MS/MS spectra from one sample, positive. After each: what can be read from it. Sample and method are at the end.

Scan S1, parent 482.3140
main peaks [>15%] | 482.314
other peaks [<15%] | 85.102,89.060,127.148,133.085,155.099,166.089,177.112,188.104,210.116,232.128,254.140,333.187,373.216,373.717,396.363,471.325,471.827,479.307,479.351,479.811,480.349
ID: Low-mass fragments fit 127.148 C9H19+, 89.060 C4H9O2+. Formula: undetermined. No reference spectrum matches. Retention time: 6.9 min.

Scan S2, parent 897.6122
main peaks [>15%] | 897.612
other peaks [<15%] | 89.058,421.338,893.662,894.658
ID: Ion formula probably C44H90NaO16+. This ion alone may not settle the call. Retention time: 6.9 min.

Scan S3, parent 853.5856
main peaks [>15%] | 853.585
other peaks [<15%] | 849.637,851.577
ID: Ion formula probably C42H86NaO15+. This ion alone may not settle the call. Retention time: 6.9 min.

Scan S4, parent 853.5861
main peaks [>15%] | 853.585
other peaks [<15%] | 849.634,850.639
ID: Ion formula probably C42H86NaO15+. This ion alone may not settle the call. Retention time: 6.9 min.

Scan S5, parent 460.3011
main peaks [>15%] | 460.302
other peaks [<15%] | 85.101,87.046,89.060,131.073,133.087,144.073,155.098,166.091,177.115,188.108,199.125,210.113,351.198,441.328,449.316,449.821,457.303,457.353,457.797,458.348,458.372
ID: Low-mass fragments fit 89.060 C4H9O2+, 85.101 C6H13+. Formula: undetermined. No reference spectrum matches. Retention time: 6.9 min.

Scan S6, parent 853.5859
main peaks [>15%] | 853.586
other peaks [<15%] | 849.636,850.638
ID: Ion formula probably C42H86NaO15+. This ion alone may not settle the call. Retention time: 6.9 min.

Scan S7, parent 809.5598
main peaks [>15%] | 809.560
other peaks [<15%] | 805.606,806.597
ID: Ion formula probably C40H82NaO14+. This ion alone may not settle the call. Retention time: 6.9 min.

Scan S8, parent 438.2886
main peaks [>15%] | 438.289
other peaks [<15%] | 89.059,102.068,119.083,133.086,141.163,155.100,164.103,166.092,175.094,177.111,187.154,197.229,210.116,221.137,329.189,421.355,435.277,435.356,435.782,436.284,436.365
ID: Low-mass fragments fit 141.163 C10H21+, 133.086 C6H13O3+, 89.059 C4H9O2+. Formula: undetermined. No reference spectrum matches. Retention time: 6.9 min.
